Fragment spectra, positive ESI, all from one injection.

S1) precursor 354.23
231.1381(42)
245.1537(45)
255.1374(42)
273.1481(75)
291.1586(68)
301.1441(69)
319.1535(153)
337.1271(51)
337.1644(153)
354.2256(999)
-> No confident match or formula. It comes off at 372 s.

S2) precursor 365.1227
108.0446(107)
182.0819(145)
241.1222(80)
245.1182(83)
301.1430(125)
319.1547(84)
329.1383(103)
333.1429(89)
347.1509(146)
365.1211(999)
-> By mass alone: 108.0446 C6H6NO+. It comes off at 294 s.

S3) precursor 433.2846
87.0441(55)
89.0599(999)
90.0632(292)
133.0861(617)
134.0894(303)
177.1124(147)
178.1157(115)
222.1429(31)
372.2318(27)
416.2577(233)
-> By mass alone: 133.0861 C6H13O3+, 89.0599 C4H9O2+, 87.0441 C4H7O2+. It comes off at 230 s.

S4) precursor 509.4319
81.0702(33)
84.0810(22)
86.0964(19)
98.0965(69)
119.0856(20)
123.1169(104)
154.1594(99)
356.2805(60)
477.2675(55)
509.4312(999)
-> By mass alone: 154.1594 C10H20N+, 123.1169 C9H15+, 119.0856 C9H11+, 98.0965 C6H12N+, 86.0964 C5H12N+, 84.0810 C5H10N+, 81.0702 C6H9+. It comes off at 353 s.

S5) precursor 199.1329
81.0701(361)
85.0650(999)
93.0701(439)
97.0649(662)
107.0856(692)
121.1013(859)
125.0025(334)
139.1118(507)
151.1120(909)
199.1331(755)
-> By mass alone: 151.1120 C10H15O+, 139.1118 C9H15O+, 121.1013 C9H13+, 107.0856 C8H11+, 97.0649 C6H9O+, 93.0701 C7H9+, 85.0650 C5H9O+, 81.0701 C6H9+. It comes off at 360 s.

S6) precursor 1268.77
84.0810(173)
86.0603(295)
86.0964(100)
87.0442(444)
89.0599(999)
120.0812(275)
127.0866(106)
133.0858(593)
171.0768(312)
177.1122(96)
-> By mass alone: 171.0768 C7H11N2O3+, 133.0858 C6H13O3+, 127.0866 C6H11N2O+, 120.0812 C8H10N+, 89.0599 C4H9O2+, 87.0442 C4H7O2+, 86.0964 C5H12N+, 86.0603 C4H8NO+, 84.0810 C5H10N+. It comes off at 359 s.

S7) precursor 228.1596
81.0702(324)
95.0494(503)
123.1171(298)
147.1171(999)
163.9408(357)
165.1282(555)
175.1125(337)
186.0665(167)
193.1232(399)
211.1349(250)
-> By mass alone: 123.1171 C9H15+, 95.0494 C6H7O+, 81.0702 C6H9+. It comes off at 332 s.

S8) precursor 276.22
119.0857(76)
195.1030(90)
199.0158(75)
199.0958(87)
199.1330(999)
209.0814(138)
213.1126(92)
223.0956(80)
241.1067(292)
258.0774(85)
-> Not annotated. It comes off at 286 s.

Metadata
Source given for the study: environmental samples
Acquired on: Q Exactive
Sample: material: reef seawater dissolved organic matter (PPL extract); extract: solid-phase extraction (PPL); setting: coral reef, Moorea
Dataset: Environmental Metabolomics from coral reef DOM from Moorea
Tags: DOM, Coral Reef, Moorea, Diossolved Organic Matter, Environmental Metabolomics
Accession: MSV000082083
